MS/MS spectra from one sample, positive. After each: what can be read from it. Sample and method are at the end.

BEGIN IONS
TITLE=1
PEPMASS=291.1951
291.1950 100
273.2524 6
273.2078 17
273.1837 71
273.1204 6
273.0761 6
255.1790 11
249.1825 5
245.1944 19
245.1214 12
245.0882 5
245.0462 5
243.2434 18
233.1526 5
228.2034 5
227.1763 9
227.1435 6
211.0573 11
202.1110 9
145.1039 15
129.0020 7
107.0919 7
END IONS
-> The ion is C18H27O3+. RT 17.3 min.

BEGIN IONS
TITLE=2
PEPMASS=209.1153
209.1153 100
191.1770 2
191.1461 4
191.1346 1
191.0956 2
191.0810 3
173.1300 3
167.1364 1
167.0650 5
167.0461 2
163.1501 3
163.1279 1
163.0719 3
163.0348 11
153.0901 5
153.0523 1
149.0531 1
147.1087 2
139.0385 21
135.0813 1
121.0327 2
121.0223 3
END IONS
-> By mass alone: 135.0813 C9H11O+. RT 17.4 min.

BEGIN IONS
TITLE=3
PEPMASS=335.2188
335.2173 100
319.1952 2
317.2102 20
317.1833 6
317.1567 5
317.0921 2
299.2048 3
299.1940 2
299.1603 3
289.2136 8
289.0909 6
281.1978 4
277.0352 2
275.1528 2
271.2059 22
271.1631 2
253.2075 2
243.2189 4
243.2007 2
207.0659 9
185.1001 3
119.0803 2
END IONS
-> Best ion formula, uncertain: C18H32NaO4+. RT 18.0 min.

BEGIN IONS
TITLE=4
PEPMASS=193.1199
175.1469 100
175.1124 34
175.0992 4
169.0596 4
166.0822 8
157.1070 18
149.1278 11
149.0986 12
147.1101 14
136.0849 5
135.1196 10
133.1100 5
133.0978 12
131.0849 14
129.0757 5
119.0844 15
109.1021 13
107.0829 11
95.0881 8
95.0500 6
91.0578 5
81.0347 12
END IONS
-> Best ion formula, uncertain: C10H18NaO2+. RT 17.4 min.

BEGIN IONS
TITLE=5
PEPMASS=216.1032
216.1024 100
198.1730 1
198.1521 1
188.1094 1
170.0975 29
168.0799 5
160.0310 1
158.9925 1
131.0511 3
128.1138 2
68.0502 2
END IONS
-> Tentatively 3-phenyl-2-pyrrolylpropanoic acid, O=C(O)C(Cc1ccccc1)n1cccc1 (C13H13NO2, [M+H]+). Class: Phenylpropanoic acids. (p = 0.66). RT 17.8 min.
Assigned peaks: m/z 68.0502 C4H6N+ | m/z 168.0799 C12H10N+ (CH4O2 lost) | m/z 170.0975 C12H12N+ (CH2O2 lost) | m/z 216.1024 precursor
Chance of each structure for C13H13NO2 [M+H]+: 3-phenyl-2-pyrrolylpropanoic acid, O=C(O)C(Cc1ccccc1)n1cccc1 (0.66) | [2-phenyl-2-(1H-pyrrol-3-yl)ethyl] formate, O=COCC(c1ccccc1)c1cc[nH]c1 (0.03) | other (0.31)

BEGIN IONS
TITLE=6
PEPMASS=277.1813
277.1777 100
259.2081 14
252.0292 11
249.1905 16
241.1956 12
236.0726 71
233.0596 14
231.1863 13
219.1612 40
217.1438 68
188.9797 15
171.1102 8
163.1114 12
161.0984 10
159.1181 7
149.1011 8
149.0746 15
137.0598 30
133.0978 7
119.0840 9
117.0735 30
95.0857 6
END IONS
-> By mass alone: 159.1181 C12H15+, 95.0857 C7H11+. RT 18.0 min.

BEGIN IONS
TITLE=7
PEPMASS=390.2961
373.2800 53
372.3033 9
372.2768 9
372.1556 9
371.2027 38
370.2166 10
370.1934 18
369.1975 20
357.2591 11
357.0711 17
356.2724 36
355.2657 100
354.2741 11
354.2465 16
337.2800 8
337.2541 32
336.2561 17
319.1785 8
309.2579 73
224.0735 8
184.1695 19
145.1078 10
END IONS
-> Precursor loses 2 H2O to 354.2741. By mass alone: 145.1078 C5H13N4O+. RT 17.7 min.

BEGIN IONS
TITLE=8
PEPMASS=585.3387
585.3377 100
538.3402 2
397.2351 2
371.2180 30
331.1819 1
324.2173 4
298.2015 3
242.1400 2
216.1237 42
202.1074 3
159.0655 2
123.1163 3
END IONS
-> Tentative formulas, best first: C29H49N2O10+, score 0.09. RT 17.8 min.

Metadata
Instrument: TripleTOF 5600
Study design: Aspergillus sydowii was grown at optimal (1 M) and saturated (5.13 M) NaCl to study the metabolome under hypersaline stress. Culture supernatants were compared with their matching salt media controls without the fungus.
Run type: pooled QC
Method: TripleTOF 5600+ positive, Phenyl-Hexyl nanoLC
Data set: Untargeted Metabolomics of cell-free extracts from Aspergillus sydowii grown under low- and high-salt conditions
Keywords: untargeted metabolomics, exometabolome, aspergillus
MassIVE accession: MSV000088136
